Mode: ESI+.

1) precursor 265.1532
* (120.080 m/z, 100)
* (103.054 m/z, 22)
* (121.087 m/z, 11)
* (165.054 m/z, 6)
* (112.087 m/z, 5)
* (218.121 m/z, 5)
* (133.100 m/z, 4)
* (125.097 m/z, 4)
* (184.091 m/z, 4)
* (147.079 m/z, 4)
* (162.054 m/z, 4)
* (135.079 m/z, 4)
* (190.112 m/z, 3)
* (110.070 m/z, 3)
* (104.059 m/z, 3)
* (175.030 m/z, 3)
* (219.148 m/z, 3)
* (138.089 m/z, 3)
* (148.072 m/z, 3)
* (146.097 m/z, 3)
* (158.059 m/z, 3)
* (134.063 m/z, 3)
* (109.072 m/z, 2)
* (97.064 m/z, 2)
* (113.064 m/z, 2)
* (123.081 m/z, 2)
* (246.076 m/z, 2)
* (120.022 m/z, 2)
Best ion formula, uncertain: C14H21N2O3+. Elutes at 1.3 min.
Fragment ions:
  103.054 = C8H7+ loss of C6H14N2O3
  120.080 = C8H10N+ loss of C6H11NO3
  165.054 = C9H9O3+ loss of C5H12N2

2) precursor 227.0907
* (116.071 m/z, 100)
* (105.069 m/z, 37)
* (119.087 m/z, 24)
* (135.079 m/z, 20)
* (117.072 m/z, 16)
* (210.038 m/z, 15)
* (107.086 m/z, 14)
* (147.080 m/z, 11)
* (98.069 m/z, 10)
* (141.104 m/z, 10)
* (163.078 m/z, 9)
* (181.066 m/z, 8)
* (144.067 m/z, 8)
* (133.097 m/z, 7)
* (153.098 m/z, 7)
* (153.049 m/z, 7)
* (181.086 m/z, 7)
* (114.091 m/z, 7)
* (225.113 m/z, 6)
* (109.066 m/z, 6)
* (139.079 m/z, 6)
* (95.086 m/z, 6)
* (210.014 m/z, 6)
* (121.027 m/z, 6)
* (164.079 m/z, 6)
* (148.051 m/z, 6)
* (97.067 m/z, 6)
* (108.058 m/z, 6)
Best ion formula, uncertain: C11H15O5+. Much of the strong signal is not assigned to this ion. Elutes at 1.2 min.

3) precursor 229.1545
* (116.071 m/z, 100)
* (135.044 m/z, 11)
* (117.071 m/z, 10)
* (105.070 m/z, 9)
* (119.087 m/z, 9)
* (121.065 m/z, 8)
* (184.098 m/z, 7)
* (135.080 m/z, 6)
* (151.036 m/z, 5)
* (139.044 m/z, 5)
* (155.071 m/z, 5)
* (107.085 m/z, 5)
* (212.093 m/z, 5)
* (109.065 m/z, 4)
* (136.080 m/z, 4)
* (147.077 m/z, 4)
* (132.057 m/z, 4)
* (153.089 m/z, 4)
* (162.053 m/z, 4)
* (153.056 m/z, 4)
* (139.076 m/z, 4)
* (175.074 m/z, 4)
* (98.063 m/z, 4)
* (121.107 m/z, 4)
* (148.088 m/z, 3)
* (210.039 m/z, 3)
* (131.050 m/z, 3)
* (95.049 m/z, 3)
C11H21N2O3+; most likely C11H20N2O3 as [M+H]+. No structure assigned. Elutes at 1.0 min.
Fragment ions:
  105.070 = C8H9+ loss of C3H12N2O3
  107.085 = C8H11+ loss of C3H10N2O3
  109.065 = C7H9O+ loss of C4H12N2O2
  116.071 = C5H10NO2+ loss of C6H11NO
  121.065 = C8H9O+ loss of C3H12N2O2
  135.080 = C9H11O+ loss of C2H10N2O2
  147.077 = C5H11N2O3+ loss of C6H10

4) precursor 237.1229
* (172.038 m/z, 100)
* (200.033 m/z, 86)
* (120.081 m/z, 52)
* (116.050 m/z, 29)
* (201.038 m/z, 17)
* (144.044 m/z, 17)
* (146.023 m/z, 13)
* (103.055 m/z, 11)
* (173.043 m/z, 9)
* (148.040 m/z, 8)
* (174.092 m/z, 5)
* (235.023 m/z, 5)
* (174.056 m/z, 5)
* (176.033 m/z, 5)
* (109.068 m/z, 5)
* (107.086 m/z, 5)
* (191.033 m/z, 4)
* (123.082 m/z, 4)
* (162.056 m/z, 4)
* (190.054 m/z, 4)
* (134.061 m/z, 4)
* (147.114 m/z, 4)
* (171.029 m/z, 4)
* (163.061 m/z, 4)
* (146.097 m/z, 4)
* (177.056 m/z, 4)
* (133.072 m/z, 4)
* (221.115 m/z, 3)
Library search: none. Formula: undetermined. Low-mass fragments fit 120.081 C8H10N+, 103.055 C8H7+. Often a marker: 120.081 (phenylalanine immonium); isomers are possible. Elutes at 1.0 min.

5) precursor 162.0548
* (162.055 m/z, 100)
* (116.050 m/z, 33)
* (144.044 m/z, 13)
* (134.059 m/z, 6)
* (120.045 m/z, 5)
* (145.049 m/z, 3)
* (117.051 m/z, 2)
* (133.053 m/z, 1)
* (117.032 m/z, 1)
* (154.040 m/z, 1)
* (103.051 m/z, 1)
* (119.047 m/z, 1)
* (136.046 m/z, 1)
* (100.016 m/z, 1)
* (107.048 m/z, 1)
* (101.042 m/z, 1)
C9H8NO2+; most likely C9H7NO2 as [M+H]+. No structure assigned. This scan alone may not settle the call. Elutes at 1.3 min.
Fragment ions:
  116.050 = C8H6N+ loss of CH2O2
  120.045 = C7H6NO+ loss of C2H2O
  144.044 = C9H6NO+ loss of H2O
  162.055 = C9H8NO2+ (precursor)
Structure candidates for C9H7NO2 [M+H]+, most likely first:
  2,8-Quinolinediol, O=c1ccc2cccc(O)c2[nH]1: 0.26
  3-hydroxy-1H-quinolin-2-one, O=c1[nH]c2ccccc2cc1O: 0.07
  2,4-Quinolinediol, Oc1cc(O)c2ccccc2n1: 0.04
  other: 0.63

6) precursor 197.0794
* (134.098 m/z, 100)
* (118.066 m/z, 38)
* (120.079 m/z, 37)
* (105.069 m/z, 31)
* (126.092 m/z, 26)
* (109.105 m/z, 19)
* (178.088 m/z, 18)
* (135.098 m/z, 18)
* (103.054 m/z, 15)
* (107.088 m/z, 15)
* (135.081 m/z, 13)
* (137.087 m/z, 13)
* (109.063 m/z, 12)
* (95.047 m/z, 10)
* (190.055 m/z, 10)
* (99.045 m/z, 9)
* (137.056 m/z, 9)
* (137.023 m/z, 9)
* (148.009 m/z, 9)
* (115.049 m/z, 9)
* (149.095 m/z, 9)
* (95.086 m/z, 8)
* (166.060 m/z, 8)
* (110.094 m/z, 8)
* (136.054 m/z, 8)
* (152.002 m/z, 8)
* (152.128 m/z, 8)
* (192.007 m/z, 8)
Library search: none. Formula: undetermined. Low-mass fragments fit 105.069 C8H9+, 103.054 C8H7+. Elutes at 1.1 min.

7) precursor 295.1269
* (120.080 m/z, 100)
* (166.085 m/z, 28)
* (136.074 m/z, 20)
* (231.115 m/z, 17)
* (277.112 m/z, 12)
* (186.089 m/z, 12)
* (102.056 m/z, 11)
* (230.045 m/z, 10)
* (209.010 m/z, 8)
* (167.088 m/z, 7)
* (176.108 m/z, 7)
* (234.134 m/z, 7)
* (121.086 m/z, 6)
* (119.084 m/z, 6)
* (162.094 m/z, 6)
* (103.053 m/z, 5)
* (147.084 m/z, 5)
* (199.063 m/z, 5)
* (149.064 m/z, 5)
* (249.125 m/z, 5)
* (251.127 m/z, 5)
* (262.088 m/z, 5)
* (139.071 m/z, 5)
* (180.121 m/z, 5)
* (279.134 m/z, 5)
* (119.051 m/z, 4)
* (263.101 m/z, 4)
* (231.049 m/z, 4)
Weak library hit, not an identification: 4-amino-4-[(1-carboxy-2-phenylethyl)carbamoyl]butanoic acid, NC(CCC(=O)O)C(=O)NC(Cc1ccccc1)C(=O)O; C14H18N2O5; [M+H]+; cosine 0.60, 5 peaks. Formula: undetermined. Mass differences fit C5H7NO3 to 166.085. Low-mass fragments fit 120.080 C8H10N+, 103.053 C8H7+. Often a marker: 120.080 (phenylalanine immonium); isomers are possible. Elutes at 1.1 min.

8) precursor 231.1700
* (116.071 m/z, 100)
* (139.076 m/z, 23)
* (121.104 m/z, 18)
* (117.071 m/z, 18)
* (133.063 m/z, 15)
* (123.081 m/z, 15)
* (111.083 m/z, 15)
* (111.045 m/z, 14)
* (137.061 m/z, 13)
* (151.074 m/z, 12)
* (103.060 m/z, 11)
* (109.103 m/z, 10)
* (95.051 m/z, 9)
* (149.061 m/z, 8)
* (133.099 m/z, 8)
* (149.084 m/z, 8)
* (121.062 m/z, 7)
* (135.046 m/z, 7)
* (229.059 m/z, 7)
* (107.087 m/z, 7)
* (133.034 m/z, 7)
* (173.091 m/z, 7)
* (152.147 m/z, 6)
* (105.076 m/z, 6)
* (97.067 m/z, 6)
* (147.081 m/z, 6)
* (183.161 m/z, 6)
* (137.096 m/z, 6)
Best ion formula, uncertain: C11H23N2O3+. Elutes at 1.2 min.

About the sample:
Organism: Atta texana
Instrument: maXis
Study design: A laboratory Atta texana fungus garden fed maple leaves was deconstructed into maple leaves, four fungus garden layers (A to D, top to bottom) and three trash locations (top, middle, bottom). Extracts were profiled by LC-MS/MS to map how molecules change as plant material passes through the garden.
Setting: fungus garden layer A
Extract: dichloromethane-methanol (2:1)
Material: fungus garden
Method: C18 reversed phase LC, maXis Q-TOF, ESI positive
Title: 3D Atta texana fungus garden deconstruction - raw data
Tags: Atta texana, Fungus-growing Atta texana
Accession: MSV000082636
